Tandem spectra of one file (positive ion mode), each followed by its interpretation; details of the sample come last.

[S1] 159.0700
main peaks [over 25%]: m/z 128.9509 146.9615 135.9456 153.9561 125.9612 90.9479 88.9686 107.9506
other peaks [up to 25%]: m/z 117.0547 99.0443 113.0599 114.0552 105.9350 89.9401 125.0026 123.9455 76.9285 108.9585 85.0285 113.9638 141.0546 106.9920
Likely inorganic or metal-containing ion. This scan alone may not settle the call. Confidence 0.78. Eluted at 1.8 min.

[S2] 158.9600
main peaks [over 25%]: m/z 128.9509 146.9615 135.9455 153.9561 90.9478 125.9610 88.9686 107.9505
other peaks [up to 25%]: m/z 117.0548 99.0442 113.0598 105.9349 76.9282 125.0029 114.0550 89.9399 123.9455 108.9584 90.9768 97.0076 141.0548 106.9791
Likely inorganic or metal-containing ion. Confidence 0.80. Eluted at 1.9 min.

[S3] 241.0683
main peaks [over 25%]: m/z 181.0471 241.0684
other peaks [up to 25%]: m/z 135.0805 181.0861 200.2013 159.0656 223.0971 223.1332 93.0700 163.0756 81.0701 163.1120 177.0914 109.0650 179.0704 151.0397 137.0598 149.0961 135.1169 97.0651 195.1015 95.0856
[M+Na]+ of C9H14O6; a weak lead is triacetin, CC(=O)OCC(COC(C)=O)OC(C)=O or something close to it. Confidence 0.64. Eluted at 1.9 min.
Peak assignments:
  m/z 241.0684 C9H14NaO6+ (precursor)
  m/z 181.0471 C7H10NaO4+ (C2H4O2 lost)
  m/z 159.0656 C7H11O4+ (C2H3NaO2 lost)
  m/z 151.0397 C8H7O3+ (CH7NaO3 lost)
  m/z 137.0598 C8H9O2+
  m/z 109.0650 C7H9O+
  m/z 97.0651 C6H9O+
  m/z 95.0856 C7H11+
  m/z 93.0700 C7H9+
  m/z 81.0701 C6H9+

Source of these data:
Source given for the study: environmental samples
Acquired on: Q Exactive
Sample: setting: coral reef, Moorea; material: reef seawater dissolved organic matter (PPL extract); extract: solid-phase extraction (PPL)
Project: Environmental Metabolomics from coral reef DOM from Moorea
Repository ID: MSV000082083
